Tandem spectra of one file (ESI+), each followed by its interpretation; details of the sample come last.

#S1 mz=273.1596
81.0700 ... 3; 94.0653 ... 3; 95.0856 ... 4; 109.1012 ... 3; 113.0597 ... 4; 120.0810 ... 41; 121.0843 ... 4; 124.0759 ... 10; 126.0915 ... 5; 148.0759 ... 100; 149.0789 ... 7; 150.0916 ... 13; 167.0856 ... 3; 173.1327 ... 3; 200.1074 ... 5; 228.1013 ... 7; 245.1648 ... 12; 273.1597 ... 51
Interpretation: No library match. Tentative formulas, best first: C16H21N2O2+ 0.62. If right, neutral C16H20N2O2, [M+H]+. Assuming C16H21N2O2+: assigned ions: 245.1648 C15H21N2O+, 228.1013 C14H14NO2+, 200.1074 C13H14NO+, 150.0916 C9H12NO+, 148.0759 C9H10NO+, 126.0915 C7H12NO+, 124.0759 C7H10NO+, 120.0810 C8H10N+, 95.0856 C7H11+. Precursor loses CO to 245.1648. Observed at 3.6 min.

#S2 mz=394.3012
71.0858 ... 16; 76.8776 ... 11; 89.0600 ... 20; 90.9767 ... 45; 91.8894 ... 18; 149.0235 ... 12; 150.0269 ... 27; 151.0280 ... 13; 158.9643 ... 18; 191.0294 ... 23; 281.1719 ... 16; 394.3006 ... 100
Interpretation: Ion formula probably C22H42NaO4+. What was isolated is the M+1 isotope of that ion. Observed at 7.5 min.

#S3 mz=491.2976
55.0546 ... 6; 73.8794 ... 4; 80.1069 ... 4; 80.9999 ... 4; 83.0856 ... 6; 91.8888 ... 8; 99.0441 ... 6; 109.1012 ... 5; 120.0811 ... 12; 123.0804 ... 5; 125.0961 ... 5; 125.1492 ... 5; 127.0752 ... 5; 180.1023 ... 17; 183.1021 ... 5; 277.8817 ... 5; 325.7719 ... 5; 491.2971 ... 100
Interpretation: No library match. No formula scored well. Fragments with one fitting formula: 127.0752 C7H11O2+, 125.0961 C8H13O+, 123.0804 C8H11O+, 120.0811 C8H10N+, 109.1012 C8H13+, 99.0441 C5H7O2+, 83.0856 C6H11+, 55.0546 C4H7+. Often a marker: 120.0811 (phenylalanine immonium); isomers are possible. Observed at 3.4 min.

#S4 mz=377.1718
55.0547 ... 14 C4H7+; 70.0654 ... 34 C4H8N+; 86.0965 ... 89 C5H12N+; 95.0494 ... 17 C6H7O+; 99.0442 ... 15 C5H7O2+; 101.0599 ... 22 C5H9O2+; 116.0708 ... 85 C5H10NO2+; 120.0810 ... 62 C8H10N+; 127.0755 ... 14 C7H11O2+; 165.0549 ... 17 C9H9O3+; 179.0341 ... 43 C9H7O4+; 181.0501 ... 13 C9H9O4+; 182.1181 ... 13 C10H16NO2+; 233.1649 ... 100 C14H21N2O+; 234.1684 ... 26; 235.1440 ... 26 C13H19N2O2+; 277.1184 ... 87 C14H17N2O4+; 377.1713 ... 85 C19H25N2O6+ precursor
Interpretation: Ion formula probably C19H25N2O6+. (p = 0.59). Observed at 2.6 min.

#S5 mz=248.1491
86.0966 ... 32; 95.0493 ... 46 C6H7O+; 96.0527 ... 29; 99.0443 ... 23 C5H7O2+; 101.0600 ... 30 C5H9O2+; 124.0873 ... 78; 150.0551 ... 100 C8H8NO2+ loss of C3H14O3; 153.0551 ... 30 C8H9O3+ loss of C3H13NO2; 153.0909 ... 57 C9H13O2+ loss of C2H9NO3; 154.0947 ... 38; 167.1071 ... 29 C10H15O2+ loss of CH7NO3; 171.0654 ... 73 C8H11O4+ loss of C3H11NO; 195.1026 ... 39 C11H15O3+ loss of 2 H2O + NH3; 212.1369 ... 26; 213.1126 ... 57 C11H17O4+ loss of H2O + NH3; 224.9276 ... 50; 231.0867 ... 25; 248.1490 ... 26 C11H22NO5+ precursor
Interpretation: Ion formula probably C11H22NO5+. This scan alone may not settle the call. (p = 0.87). Observed at 2.1 min.

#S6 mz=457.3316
81.0701 ... 9 C6H9+; 85.1015 ... 10 C6H13+; 89.0599 ... 12; 90.9768 ... 12; 95.0857 ... 11 C7H11+; 98.9844 ... 9; 109.1014 ... 13 C8H13+; 119.0858 ... 9 C9H11+; 121.1016 ... 8 C9H13+; 123.1174 ... 10 C9H15+; 133.0864 ... 10; 149.0966 ... 12 C10H13O+; 155.0110 ... 23; 165.0918 ... 17 C10H13O2+; 175.1485 ... 10 C13H19+; 211.2675 ... 8; 235.1694 ... 10 C15H23O2+; 457.3311 ... 100 C29H45O4+ precursor
Interpretation: Ion formula probably C29H45O4+. (p = 0.73). Observed at 5.4 min.
Candidates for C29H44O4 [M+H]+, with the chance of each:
CC1CCCC2(C)CCC3(C)C(=CC(=O)C4C5(C)CCC(O)C(C)(C(=O)O)C5CCC43C)C12 0.15
CC1CCC2(C)CCC3(C)C(=CC(=O)C4C3CCC3C4(C)CCC(O)C3(C)C(=O)O)C2C1C 0.04
not listed 0.81

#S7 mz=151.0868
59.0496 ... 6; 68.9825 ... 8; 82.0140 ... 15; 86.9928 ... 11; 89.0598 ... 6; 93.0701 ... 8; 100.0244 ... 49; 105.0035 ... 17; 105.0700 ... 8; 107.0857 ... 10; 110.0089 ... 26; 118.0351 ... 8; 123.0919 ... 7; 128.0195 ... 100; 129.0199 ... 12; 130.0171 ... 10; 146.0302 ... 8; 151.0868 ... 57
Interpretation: Ion formula probably C8H11N2O+. The call may need more than this one scan. Much of the strong signal is not assigned to this ion. Observed at 1.2 min.

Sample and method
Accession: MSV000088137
